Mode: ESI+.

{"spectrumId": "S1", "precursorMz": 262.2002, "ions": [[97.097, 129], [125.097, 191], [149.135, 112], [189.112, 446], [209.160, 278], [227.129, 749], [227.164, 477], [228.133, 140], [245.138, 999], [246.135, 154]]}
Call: Ion formula C13H28NO4+; adduct and structure open. A better scan would help confirm this. Much of the strong signal is not assigned to this ion. RT 3.0 min.

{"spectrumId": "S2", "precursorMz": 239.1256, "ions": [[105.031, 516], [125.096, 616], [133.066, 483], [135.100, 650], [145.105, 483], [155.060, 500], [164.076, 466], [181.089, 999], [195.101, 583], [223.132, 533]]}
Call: By mass alone: 135.100 C6H15O3+. No confident formula. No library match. RT 2.8 min.

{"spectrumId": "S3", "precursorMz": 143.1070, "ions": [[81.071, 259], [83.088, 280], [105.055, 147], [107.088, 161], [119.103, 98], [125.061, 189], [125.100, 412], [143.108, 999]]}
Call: Ion formula C8H15O2+; adduct and structure open. A better scan would help confirm this. RT 1.7 min.

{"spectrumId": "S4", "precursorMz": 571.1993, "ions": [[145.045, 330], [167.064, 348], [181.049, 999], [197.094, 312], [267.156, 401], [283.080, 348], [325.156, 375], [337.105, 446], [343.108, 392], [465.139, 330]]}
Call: No confident formula. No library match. RT 2.7 min.

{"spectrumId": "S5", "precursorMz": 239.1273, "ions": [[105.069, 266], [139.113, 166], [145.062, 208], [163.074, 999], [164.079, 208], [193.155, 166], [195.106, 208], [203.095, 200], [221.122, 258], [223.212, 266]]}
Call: Ion formula probably C13H19O4+. Much of the strong signal is not assigned to this ion. RT 1.6 min.

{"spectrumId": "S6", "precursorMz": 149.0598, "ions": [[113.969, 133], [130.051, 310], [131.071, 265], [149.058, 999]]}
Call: Ion formula probably C9H9O2+. Possibly formed in the source. RT 2.1 min.

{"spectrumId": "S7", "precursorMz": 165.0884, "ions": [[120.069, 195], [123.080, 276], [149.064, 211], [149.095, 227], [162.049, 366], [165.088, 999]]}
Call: Ion formula probably C8H14NaO2+. A better scan would help confirm this. RT 2.4 min.

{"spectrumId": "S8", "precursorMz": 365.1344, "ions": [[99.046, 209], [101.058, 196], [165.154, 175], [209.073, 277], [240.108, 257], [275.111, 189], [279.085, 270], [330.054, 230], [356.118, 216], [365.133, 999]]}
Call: Ion formula probably C20H22NaO5+. This ion alone may not settle the call. Much of the strong signal is not assigned to this ion. RT 1.7 min.

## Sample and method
MS platform: maXis
Method: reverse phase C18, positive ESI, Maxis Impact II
Run type: blank
Data set: Lululemon clothes study
